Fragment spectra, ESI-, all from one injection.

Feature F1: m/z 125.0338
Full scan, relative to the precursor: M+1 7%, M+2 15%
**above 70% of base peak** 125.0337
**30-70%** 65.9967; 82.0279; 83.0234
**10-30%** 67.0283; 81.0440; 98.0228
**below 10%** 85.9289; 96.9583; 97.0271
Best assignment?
Precursor loses HCN to 98.0228, C2H2O to 83.0234, HNCO to 82.0279, CO2 to 81.0440. No confident formula. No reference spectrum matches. RT 9.3 min. CE 30.

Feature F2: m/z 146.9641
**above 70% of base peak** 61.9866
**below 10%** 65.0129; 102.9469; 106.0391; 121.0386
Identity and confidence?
Reads as inorganic or metal-containing ion. This scan alone may not settle the call. RT 9.3 min. CE 30.

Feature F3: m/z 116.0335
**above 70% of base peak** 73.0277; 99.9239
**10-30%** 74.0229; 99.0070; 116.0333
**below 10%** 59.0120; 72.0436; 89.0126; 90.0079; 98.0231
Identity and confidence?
Precursor loses NH3 to 99.0070, C2H2O to 74.0229, HNCO to 73.0277. No confident formula. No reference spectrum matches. RT 9.3 min. CE 30.

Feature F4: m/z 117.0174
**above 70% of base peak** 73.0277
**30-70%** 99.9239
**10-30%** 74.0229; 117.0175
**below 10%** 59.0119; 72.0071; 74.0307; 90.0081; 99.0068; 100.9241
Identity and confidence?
Reads as inorganic or metal-containing ion. This scan alone may not settle the call. The spectrum may be mixed. RT 9.3 min. CE 30.

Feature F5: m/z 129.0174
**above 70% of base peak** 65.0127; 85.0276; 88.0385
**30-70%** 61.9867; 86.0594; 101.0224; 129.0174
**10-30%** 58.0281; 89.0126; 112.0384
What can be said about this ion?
Precursor loses CO to 101.0224, CO2 to 85.0276. No confident formula. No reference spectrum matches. The spectrum may be mixed. RT 9.3 min. CE 30.

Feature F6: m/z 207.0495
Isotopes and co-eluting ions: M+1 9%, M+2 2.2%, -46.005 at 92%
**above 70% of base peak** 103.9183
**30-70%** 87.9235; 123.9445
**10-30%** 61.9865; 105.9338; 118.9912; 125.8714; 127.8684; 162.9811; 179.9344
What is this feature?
Reads as inorganic or metal-containing ion. RT 9.3 min. CE 30.

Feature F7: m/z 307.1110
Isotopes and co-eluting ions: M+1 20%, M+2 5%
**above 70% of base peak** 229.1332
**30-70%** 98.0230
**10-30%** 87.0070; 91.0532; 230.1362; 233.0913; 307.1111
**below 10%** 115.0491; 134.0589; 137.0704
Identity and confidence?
[M-H]- of C15H20N2O3S; best candidate, uncertain: benzylpenilloic acid, CC1(C)SC(CNC(=O)Cc2ccccc2)NC1C(=O)O. Likely class: Carboxylic acids and derivatives. This scan alone may not settle the call. RT 9.3 min. CE 30.
Structure candidates for C15H20N2O3S [M-H]-, most likely first: 0.69 benzylpenilloic acid, CC1(C)SC(CNC(=O)Cc2ccccc2)NC1C(=O)O; 0.31 other
Fragment ions: 137.0704 C7H9N2O-; 229.1332 C14H17N2O- (loss of CH2O2S); 233.0913 C12H13N2O3- (loss of C3H6S); 307.1111 C15H19N2O3S- (precursor)

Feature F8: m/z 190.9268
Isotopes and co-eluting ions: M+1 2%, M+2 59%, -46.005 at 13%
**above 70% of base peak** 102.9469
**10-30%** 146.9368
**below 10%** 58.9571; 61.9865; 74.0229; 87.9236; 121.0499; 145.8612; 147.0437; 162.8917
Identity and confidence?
Reads as inorganic or metal-containing ion. RT 9.3 min. CE 30.

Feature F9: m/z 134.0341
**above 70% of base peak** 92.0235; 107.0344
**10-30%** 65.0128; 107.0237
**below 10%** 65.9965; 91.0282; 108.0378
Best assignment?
Precursor loses C2H2O to 92.0235. No confident formula. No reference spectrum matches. The spectrum may be mixed. RT 9.3 min. CE 30.

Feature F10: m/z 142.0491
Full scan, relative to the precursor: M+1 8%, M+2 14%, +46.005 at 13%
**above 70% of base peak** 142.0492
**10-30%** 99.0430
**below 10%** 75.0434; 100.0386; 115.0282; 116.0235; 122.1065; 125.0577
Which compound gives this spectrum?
Precursor loses C2H2O to 100.0386, HNCO to 99.0430. No confident formula. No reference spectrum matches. RT 9.3 min. CE 30.

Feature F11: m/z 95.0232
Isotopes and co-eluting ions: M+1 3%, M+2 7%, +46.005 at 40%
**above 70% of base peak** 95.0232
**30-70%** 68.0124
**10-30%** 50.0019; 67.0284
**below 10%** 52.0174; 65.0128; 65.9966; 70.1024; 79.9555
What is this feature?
Precursor loses HCN to 68.0124, CO to 67.0284, CH3NO to 50.0019. No confident formula. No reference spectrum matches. RT 9.3 min. CE 30.

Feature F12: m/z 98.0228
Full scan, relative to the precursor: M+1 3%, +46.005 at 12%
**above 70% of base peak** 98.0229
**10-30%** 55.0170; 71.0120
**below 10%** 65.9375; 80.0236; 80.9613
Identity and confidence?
Precursor loses HCN to 71.0120, HNCO to 55.0170. No confident formula. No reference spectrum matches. RT 9.3 min. CE 30.

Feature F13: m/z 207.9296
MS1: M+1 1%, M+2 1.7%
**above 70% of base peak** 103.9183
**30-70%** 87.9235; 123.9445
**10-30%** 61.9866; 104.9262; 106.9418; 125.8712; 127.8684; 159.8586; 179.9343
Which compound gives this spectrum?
Reads as inorganic or metal-containing ion. RT 9.3 min. CE 30.

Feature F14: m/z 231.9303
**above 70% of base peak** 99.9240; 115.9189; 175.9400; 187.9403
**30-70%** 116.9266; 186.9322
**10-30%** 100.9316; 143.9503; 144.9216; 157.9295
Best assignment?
Reads as inorganic or metal-containing ion. RT 9.3 min. CE 30.

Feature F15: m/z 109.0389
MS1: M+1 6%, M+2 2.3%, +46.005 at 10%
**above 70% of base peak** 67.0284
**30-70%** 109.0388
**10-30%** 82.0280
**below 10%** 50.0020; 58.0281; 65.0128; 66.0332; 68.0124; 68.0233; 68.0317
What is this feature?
Precursor loses HCN to 82.0280, C2H2O to 67.0284. No confident formula. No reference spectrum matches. RT 9.3 min. CE 30.

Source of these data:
Sample origin: Homo sapiens
Preparation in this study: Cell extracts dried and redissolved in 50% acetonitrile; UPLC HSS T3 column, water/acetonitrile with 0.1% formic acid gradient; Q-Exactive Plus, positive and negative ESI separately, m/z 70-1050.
Material: colorectal cancer cells
Treatment: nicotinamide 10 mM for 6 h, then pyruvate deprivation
Strain: RKO
Time: 72 h pyruvate deprivation
Method: negative mode, HSS T3 reversed phase
Genotype: wild type (negative control shRNA)
Project: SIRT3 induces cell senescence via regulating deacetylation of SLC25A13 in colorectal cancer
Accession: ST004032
